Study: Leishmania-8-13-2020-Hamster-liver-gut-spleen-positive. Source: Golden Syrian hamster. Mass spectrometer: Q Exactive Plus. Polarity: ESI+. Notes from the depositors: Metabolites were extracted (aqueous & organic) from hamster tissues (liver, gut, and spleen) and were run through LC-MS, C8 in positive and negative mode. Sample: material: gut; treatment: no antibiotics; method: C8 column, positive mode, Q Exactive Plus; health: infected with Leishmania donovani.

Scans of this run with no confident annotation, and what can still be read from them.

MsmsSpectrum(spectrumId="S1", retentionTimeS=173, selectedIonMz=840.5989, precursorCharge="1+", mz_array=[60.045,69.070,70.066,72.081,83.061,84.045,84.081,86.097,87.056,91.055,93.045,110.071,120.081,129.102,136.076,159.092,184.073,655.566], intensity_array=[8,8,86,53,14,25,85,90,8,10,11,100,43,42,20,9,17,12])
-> Fragments with one fitting formula: 159.092 C10H11N2+, 120.081 C8H10N+, 110.071 C5H8N3+, 93.045 C5H5N2+, 91.055 C7H7+, 87.056 C3H7N2O+, 86.097 C5H12N+, 84.081 C5H10N+, 84.045 C4H6NO+, 83.061 C4H7N2+, 72.081 C4H10N+, 70.066 C4H8N+, 69.070 C5H9+, 60.045 C2H6NO+. Often a marker: 120.081 (phenylalanine immonium), 110.071 (histidine immonium), 84.081 (lysine or pipecolate immonium); isomers are possible. No confident formula. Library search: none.

MsmsSpectrum(spectrumId="S2", retentionTimeS=177, selectedIonMz=530.3232, precursorCharge="1+", mz_array=[55.055,57.034,67.055,69.071,79.055,81.070,86.097,91.055,93.070,95.086,103.039,104.107,105.070,107.086,119.086,389.266,389.305,471.284], intensity_array=[13,18,34,13,24,31,14,35,24,20,28,42,18,10,12,19,100,24], ann=["C4H7+","C3H5O+","C5H7+","C5H9+","C6H7+","C6H9+","C5H12N+","C7H7+","C7H9+","C7H11+","C4H7O3+","C5H14NO+","C8H9+","C8H11+","C9H11+","","C25H41O3+",""])
-> Likely formula C27H48NO7P ([M+H]+, ion C27H49NO7P+). (p = 0.96)

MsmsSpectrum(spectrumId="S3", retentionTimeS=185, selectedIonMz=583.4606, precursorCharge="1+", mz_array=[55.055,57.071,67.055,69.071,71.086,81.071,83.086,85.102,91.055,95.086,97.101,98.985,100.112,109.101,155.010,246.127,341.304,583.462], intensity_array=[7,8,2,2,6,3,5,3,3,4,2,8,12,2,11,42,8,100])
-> Fragments with one fitting formula: 100.112 C6H14N+, 95.086 C7H11+, 91.055 C7H7+, 85.102 C6H13+, 83.086 C6H11+, 81.071 C6H9+, 71.086 C5H11+, 57.071 C4H9+, 55.055 C4H7+. No confident formula. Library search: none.

MsmsSpectrum(spectrumId="S4", retentionTimeS=186, selectedIonMz=316.2837, precursorCharge="1+", mz_array=[56.050,57.071,58.066,70.066,71.086,81.071,85.102,86.097,88.076,95.086,98.097,106.087,110.071,116.107,134.118,241.216,298.274,316.283], intensity_array=[5,34,5,27,15,6,7,19,28,7,100,35,12,81,99,8,67,40], ann=["C3H6N+","C4H9+","C3H8N+","C4H8N+","C5H11+","C6H9+","C6H13+","C5H12N+","C4H10NO+","C7H11+","C6H12N+","C4H12NO2+","","C6H14NO+","C6H16NO2+","C15H29O2+ loss of C3H9NO","C18H36NO2+ loss of H2O","C18H38NO3+ precursor"])
-> Tentatively N,N-bis(2-hydroxypropyl)dodecanamide, CCCCCCCCCCCC(=O)N(CC(C)O)CC(C)O or a related isomer (C18H37NO3, [M+H]+). Class: Fatty Acyls. (p = 0.62).
Candidates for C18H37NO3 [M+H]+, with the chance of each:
- N,N-bis(2-hydroxypropyl)dodecanamide, CCCCCCCCCCCC(=O)N(CC(C)O)CC(C)O (0.62)
- none of these (0.38)

MsmsSpectrum(spectrumId="S5", retentionTimeS=188, selectedIonMz=422.3828, precursorCharge="1+", mz_array=[57.071,67.055,71.086,81.070,85.102,86.097,89.060,95.086,98.985,102.055,133.086,155.010,156.014,183.042,195.123,201.087,377.325,422.385], intensity_array=[27,12,29,11,10,35,48,17,56,17,23,80,16,13,100,10,45,29], ann=["C4H9+","C5H7+","C5H11+","C6H9+","C6H13+","","","C7H11+","","","","","","","C8H19O5+","","C21H45O5+ loss of C2H7N","C23H52NO5+ precursor"])
-> Tentative composition C23H52NO5+. This scan alone may not settle the call. (p = 0.75)

MsmsSpectrum(spectrumId="S6", retentionTimeS=207, selectedIonMz=468.3821, precursorCharge="1+", mz_array=[56.050,57.071,70.066,74.061,81.070,91.055,117.070,167.085,169.101,184.074,195.117,210.052,212.143,213.128,228.062,230.154,296.293,468.382], intensity_array=[20,9,28,7,7,25,15,17,10,7,100,11,31,11,9,17,16,9], ann=["C3H6N+","C4H9+","C4H8N+","C3H8NO+","C6H9+","C7H7+","C9H9+","C13H11+","C13H13+","","C15H15+","","C15H18N+","C15H17O+","","C15H20NO+","","C31H50NO2+ precursor"])
-> Tentative composition C31H50NO2+. (p = 0.74)

MsmsSpectrum(spectrumId="S7", retentionTimeS=220, selectedIonMz=644.4921, precursorCharge="1+", mz_array=[57.071,59.050,69.070,71.086,73.065,85.102,87.044,89.060,117.091,130.086,133.086,177.112,184.073,221.138,257.248,301.273,627.464,644.490], intensity_array=[34,5,5,31,8,14,9,100,6,5,47,20,7,5,10,7,7,7], ann=["C4H9+","C3H7O+","C5H9+","C5H11+","C4H9O+","C6H13+","C4H7O2+","C4H9O2+","C6H13O2+","","C6H13O3+","C8H17O4+","","C10H21O5+","C16H33O2+","","","C32H70NO11+ precursor"])
-> Tentatively CCCCCCCCCCCCOCCOCCOCCOCCOCCOCCOCCOCCOCCOCCO or a related isomer (C32H66O11, [M+NH4]+). (p = 0.52).
Candidates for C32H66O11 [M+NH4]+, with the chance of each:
- CCCCCCCCCCCCOCCOCCOCCOCCOCCOCCOCCOCCOCCOCCO (0.32)
- none of these (0.68)

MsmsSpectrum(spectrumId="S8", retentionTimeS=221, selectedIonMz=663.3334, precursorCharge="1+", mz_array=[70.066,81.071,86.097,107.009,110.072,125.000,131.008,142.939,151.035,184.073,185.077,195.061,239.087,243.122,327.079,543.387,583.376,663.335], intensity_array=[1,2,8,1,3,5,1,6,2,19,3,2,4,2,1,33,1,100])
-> Fragments with one fitting formula: 86.097 C5H12N+, 81.071 C6H9+. No confident formula. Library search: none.
